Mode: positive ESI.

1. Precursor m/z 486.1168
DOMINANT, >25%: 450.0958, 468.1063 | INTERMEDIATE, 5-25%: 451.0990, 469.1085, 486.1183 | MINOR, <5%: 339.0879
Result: Likely formula C27H19NO8 ([M+H]+, ion C27H20NO8+). (p = 0.86). RT 5.7 min.
Assigned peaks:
- 450.0958 C27H16NO6+
- 468.1063 C27H18NO7+
- 486.1183 precursor
Candidates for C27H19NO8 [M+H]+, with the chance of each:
- Tiancimycin A, COc1ccc2c(c1O)C(=O)c1c3c(cc(O)c1C2=O)C12OC1(C(C)O)C(C#CC=CC#CC2O)N3: 0.23
- CC(O)C12OC13c1cc(O)c4c(c1NC2C#CC=CC#CC3O)C(=O)c1c(ccc(CO)c1O)C4=O: 0.03
- other: 0.74

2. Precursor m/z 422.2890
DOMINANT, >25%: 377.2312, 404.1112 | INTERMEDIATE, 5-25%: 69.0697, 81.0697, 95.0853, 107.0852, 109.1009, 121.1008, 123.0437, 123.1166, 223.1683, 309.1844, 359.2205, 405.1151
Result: Likely formula C24H36O5 ([M+NH4]+, ion C24H40NO5+). (p = 0.94). RT 5.7 min.
Assigned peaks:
- 69.0697 C5H9+
- 81.0697 C6H9+
- 95.0853 C7H11+
- 107.0852 C8H11+
- 109.1009 C8H13+
- 123.0437 C7H7O2+
- 123.1166 C9H15+
- 223.1683 C14H23O2+
- 309.1844 C21H25O2+
- 359.2205 C22H31O4+
- 377.2312 C22H33O5+

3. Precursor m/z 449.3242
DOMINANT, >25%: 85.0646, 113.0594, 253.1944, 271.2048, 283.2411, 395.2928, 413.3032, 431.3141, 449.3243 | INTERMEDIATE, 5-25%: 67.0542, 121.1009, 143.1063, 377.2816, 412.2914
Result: Best ion formula, uncertain: C27H45O5+. (p = 0.59). RT 5.7 min.
Assigned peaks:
- 67.0542 C5H7+
- 85.0646 C5H9O+
- 113.0594 C6H9O2+
- 143.1063 C8H15O2+
- 271.2048 C19H27O+
- 283.2411 C21H31+
- 377.2816 C27H37O+
- 395.2928 C27H39O2+
- 413.3032 C27H41O3+
- 431.3141 C27H43O4+
- 449.3243 precursor

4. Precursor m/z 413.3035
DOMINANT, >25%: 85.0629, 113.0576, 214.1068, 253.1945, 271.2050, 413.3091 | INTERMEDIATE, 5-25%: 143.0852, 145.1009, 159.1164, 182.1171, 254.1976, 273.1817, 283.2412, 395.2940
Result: Precursor loses H2O to 395.2940. Fragments with one fitting formula: 159.1164 C12H15+, 145.1009 C11H13+, 143.0852 C11H11+. RT 5.7 min.

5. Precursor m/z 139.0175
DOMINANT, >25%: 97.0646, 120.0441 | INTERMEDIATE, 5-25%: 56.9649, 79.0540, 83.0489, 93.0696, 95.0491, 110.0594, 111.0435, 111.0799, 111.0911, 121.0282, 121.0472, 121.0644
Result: Probably not a sample metabolite as such: calcium adduct ion, CaC4H7N2O+. A better scan would help confirm this. (p = 0.77). RT 5.7 min.

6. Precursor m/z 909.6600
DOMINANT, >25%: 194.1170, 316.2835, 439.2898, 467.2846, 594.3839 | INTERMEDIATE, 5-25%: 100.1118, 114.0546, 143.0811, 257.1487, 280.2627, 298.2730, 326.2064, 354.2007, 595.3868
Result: Fragments with one fitting formula: 143.0811 C6H11N2O2+, 114.0546 C5H8NO2+, 100.1118 C6H14N+. RT 5.7 min.

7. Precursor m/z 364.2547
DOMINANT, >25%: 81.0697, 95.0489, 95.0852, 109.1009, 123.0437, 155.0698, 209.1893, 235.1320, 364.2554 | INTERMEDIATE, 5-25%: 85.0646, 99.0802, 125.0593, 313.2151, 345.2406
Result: Fragments with one fitting formula: 155.0698 C8H11O3+, 125.0593 C7H9O2+, 123.0437 C7H7O2+, 109.1009 C8H13+, 99.0802 C6H11O+, 95.0852 C7H11+, 95.0489 C6H7O+, 85.0646 C5H9O+, 81.0697 C6H9+. RT 5.7 min.

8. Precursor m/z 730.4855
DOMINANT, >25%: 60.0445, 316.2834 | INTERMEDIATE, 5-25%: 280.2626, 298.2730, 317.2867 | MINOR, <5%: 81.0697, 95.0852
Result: Formula candidates: C42H68NO9+ 0.46. Fragments with one fitting formula: 60.0445 C2H6NO+. RT 5.7 min.

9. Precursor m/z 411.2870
DOMINANT, >25%: 85.0646, 113.0594, 269.1893 | INTERMEDIATE, 5-25%: 67.0542, 145.1008, 147.1164, 159.1164, 199.1476, 214.1068, 251.1788, 270.1927, 297.2202, 299.2359, 393.2771
Result: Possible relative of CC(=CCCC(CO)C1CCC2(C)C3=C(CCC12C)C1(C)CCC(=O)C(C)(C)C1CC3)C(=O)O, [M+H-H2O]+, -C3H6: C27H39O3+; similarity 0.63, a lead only. Formula candidates: C27H39O3+ 0.88. If C27H39O3+: main product ions: 393.2771 C27H37O2+, 299.2359 C21H31O+, 297.2202 C21H29O+, 269.1893 C19H25O+, 251.1788 C19H23+, 199.1476 C15H19+, 159.1164 C12H15+, 147.1164 C11H15+, 145.1008 C11H13+, 113.0594 C6H9O2+, 85.0646 C5H9O+, 67.0542 C5H7+. Precursor loses H2O to 393.2771. RT 5.8 min.

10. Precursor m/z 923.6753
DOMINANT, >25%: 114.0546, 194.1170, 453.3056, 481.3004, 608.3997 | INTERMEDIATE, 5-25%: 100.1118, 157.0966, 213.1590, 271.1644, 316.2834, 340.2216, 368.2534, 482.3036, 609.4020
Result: Fragments with one fitting formula: 157.0966 C7H13N2O2+, 114.0546 C5H8NO2+, 100.1118 C6H14N+. RT 5.8 min.

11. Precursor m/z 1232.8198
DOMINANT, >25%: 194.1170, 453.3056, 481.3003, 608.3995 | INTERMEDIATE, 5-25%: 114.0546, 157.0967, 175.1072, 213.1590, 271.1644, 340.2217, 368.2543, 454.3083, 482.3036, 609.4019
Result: Likely formula C31H53N5O7 ([2M+NH4]+, ion C62H110N11O14+). Class: Peptidomimetics. This ion alone may not settle the call. (p = 0.92). RT 5.8 min.
Assigned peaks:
- 114.0546 C5H8NO2+
- 157.0967 C7H13N2O2+
- 175.1072 C7H15N2O3+
- 194.1170 C11H16NO2+
- 213.1590 C11H21N2O2+
- 271.1644 C13H23N2O4+
- 340.2217 C17H30N3O4+

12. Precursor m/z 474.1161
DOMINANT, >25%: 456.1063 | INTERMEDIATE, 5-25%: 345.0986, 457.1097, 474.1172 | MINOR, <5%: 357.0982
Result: Formula candidates: C26H20NO8+ 0.83; C18H24N3O10S+ 0.09. Precursor loses H2O to 456.1063. RT 5.8 min.

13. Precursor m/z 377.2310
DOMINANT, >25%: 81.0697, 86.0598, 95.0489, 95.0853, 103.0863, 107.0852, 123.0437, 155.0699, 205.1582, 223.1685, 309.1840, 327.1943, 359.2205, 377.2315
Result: Likely formula C22H32O5 ([M+H]+, ion C22H33O5+). Class: Prenol lipids. (p = 0.83). RT 5.8 min.
Assigned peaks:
- 81.0697 C6H9+
- 95.0489 C6H7O+
- 95.0853 C7H11+
- 107.0852 C8H11+
- 123.0437 C7H7O2+
- 155.0699 C8H11O3+
- 205.1582 C14H21O+
- 223.1685 C14H23O2+
- 309.1840 C21H25O2+
- 327.1943 C21H27O3+
- 359.2205 C22H31O4+
- 377.2315 precursor

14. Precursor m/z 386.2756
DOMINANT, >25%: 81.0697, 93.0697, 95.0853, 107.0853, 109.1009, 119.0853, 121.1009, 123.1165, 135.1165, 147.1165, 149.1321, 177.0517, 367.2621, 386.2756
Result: Tentatively terpestacin, CC1=CCC2(C)C(=O)C(O)=C(C(C)CO)C2CC=C(C)C(O)CCC(C)=CCC1 (C25H38O4, [M+H-H2O]+). What was isolated is the M+1 isotope of that ion. (p = 0.52). RT 5.8 min.

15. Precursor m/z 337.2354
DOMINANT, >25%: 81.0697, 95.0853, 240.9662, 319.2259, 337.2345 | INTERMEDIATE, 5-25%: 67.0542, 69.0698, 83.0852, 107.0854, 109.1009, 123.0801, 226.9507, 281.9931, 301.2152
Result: Best ion formula, uncertain: C20H33O4+. (p = 0.88). RT 5.8 min.
Assigned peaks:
- 67.0542 C5H7+
- 69.0698 C5H9+
- 81.0697 C6H9+
- 83.0852 C6H11+
- 95.0853 C7H11+
- 107.0854 C8H11+
- 109.1009 C8H13+
- 123.0801 C8H11O+
- 301.2152 C20H29O2+
- 319.2259 C20H31O3+
- 337.2345 precursor

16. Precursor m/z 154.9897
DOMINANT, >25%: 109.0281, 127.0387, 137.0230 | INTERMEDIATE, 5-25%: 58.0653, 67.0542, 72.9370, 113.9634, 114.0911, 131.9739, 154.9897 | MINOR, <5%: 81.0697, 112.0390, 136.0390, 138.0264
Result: Probably not a sample metabolite as such: iron adduct ion, FeC4H7N2O+. A better scan would help confirm this. (p = 0.91). RT 5.8 min.

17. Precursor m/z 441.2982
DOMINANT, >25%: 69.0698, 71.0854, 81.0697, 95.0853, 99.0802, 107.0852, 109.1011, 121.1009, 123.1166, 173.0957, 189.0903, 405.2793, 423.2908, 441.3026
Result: Fragments with one fitting formula: 123.1166 C9H15+, 109.1011 C8H13+, 107.0852 C8H11+, 99.0802 C6H11O+, 95.0853 C7H11+, 81.0697 C6H9+, 71.0854 C5H11+, 69.0698 C5H9+. RT 5.8 min.

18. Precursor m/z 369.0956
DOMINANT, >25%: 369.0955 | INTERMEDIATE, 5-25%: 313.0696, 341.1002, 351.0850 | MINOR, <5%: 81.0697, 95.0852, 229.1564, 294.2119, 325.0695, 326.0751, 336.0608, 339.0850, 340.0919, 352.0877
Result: Likely formula C20H16O7 ([M+H]+, ion C20H17O7+). Class: Anthracenes. (p = 0.86). RT 5.8 min.
Assigned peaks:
- 81.0697 C6H9+
- 313.0696 C17H13O6+
- 325.0695 C18H13O6+
- 339.0850 C19H15O6+
- 341.1002 C19H17O6+
- 351.0850 C20H15O6+
- 369.0955 precursor
Candidates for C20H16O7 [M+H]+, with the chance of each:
- COc1cc(O)c2c(c1)C(=O)c1cc(OC)c3c(c1C2=O)OC1OCCC31: 0.07
- 6,8-O-Dimethylversicolorin B, COc1cc(OC)c2c(c1)C(=O)c1cc3c(c(O)c1C2=O)C1CCOC1O3: 0.04
- Aversin, COc1cc(O)c2c(c1)C(=O)c1cc3c(c(OC)c1C2=O)C1CCOC1O3: 0.03
- other: 0.86

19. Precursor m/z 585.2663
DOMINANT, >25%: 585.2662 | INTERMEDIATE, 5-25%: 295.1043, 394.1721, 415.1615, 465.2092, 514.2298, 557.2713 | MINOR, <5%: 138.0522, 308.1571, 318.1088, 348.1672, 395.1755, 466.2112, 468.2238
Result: Likely formula C31H38N4O6 ([M+Na]+, ion C31H38N4NaO6+). (p = 0.81). RT 5.8 min.
Assigned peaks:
- 138.0522 C5H9NNaO2+
- 295.1043 C15H16N2NaO3+
- 308.1571 C13H23N3NaO4+
- 348.1672 C19H23N3NaO2+
- 394.1721 C20H25N3NaO4+
- 465.2092 C23H30N4NaO5+
- 468.2238 C27H31N3NaO3+
- 514.2298 C28H33N3NaO5+
- 557.2713 C30H38N4NaO5+
- 585.2662 precursor
Candidates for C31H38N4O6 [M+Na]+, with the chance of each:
- CC1NC(=O)C(C(C)C)NC(=O)C2CCCN2C(=O)C(Cc2ccccc2)NC(=O)C(Cc2ccccc2)OC1=O (in silico): 0.12
- other: 0.88

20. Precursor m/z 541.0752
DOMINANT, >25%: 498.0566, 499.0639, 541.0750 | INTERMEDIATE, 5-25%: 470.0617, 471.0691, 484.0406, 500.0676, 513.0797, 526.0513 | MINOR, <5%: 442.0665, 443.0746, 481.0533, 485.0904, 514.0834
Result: Likely formula C29H16O11 ([M+H]+, ion C29H17O11+). (p = 0.81). RT 5.9 min.
Assigned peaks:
- 443.0746 C25H15O8+
- 471.0691 C26H15O9+
- 498.0566 C27H14O10+•
- 499.0639 C27H15O10+
- 513.0797 C28H17O10+
- 541.0750 precursor

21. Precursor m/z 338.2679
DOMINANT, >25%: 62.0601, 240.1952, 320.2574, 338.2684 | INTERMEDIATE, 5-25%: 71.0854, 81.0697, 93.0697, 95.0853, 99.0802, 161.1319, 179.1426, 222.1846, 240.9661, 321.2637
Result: Probably NAE 18:3;O, C20H35NO3, as [M+H]+. (p = 0.82). RT 5.9 min.
Assigned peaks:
- 62.0601 C2H8NO+
- 71.0854 C5H11+
- 81.0697 C6H9+
- 93.0697 C7H9+
- 95.0853 C7H11+
- 99.0802 C6H11O+
- 161.1319 C12H17+
- 179.1426 C12H19O+
- 222.1846 C14H24NO+
- 240.1952 C14H26NO2+
- 320.2574 C20H34NO2+
- 338.2684 precursor

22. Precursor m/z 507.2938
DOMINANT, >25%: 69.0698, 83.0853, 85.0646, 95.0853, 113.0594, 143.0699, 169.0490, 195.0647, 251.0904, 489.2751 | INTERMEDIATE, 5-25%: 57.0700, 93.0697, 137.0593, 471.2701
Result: Likely formula C28H42O8 ([M+H]+, ion C28H43O8+). (p = 0.73). RT 5.9 min.
Assigned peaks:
- 57.0700 C4H9+
- 69.0698 C5H9+
- 83.0853 C6H11+
- 85.0646 C5H9O+
- 93.0697 C7H9+
- 95.0853 C7H11+
- 113.0594 C6H9O2+
- 137.0593 C8H9O2+
- 143.0699 C7H11O3+
- 169.0490 C8H9O4+
- 195.0647 C10H11O4+
- 251.0904 C13H15O5+

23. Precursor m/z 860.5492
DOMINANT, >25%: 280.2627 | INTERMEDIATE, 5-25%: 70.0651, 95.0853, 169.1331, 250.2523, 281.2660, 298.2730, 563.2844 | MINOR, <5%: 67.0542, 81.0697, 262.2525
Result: Fragments with one fitting formula: 169.1331 C9H17N2O+, 95.0853 C7H11+, 70.0651 C4H8N+. RT 5.9 min.

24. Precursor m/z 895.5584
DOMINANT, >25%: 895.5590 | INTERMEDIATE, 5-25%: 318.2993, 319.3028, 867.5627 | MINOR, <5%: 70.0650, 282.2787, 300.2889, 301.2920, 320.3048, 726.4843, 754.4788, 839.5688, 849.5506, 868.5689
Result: Precursor loses CO to 867.5627. Fragments with one fitting formula: 70.0650 C4H8N+. RT 5.9 min.

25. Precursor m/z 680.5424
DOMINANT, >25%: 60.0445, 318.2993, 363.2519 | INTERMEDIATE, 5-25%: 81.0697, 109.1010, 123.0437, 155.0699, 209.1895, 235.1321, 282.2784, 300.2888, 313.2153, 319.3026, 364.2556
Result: Formula candidates: C40H74NO7+ 0.33. Fragments with one fitting formula: 155.0699 C8H11O3+, 123.0437 C7H7O2+, 109.1010 C8H13+, 81.0697 C6H9+, 60.0445 C2H6NO+. RT 5.9 min.

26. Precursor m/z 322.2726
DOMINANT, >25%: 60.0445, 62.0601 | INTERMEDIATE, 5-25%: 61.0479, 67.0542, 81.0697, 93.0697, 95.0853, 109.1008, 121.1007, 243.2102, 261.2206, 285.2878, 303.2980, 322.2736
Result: A weak lead: NAE 18:3, C20H35NO2, [M+H]+. (p = 0.94). RT 5.9 min.
Assigned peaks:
- 60.0445 C2H6NO+
- 62.0601 C2H8NO+
- 67.0542 C5H7+
- 81.0697 C6H9+
- 93.0697 C7H9+
- 95.0853 C7H11+
- 109.1008 C8H13+
- 243.2102 C18H27+
- 261.2206 C18H29O+
- 322.2736 precursor

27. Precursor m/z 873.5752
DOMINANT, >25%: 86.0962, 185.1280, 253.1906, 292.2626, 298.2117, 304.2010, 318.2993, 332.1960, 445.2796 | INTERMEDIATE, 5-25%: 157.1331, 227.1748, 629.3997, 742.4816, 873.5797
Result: Fragments with one fitting formula: 157.1331 C8H17N2O+, 86.0962 C5H12N+. Commonly read as 86.0962 (leucine or isoleucine immonium), though other structures fit. RT 5.9 min.

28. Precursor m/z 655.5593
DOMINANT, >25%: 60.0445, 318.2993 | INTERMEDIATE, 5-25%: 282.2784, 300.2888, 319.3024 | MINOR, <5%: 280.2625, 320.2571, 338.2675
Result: Best ion formula, uncertain: C38H75N2O6+. (p = 0.73). RT 5.9 min.
Assigned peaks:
- 60.0445 C2H6NO+
- 280.2625 C18H34NO+
- 282.2784 C18H36NO+
- 300.2888 C18H38NO2+
- 318.2993 C18H40NO3+
- 320.2571 C20H34NO2+
- 338.2675 C20H36NO3+

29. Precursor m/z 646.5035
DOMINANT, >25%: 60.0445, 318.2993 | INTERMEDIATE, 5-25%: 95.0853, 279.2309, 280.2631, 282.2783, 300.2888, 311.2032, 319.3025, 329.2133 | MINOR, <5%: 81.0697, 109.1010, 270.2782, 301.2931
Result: Formula candidates: C39H68NO6+ 0.47. Fragments with one fitting formula: 95.0853 C7H11+, 60.0445 C2H6NO+. RT 5.9 min.

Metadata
Species: Alternaria
Acquired on: Q Exactive
Extract: ethyl acetate
Material: fungal culture extract
Time: 3 weeks
Method: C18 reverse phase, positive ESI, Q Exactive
Study: Chemical and Genetic Fungal Diversity
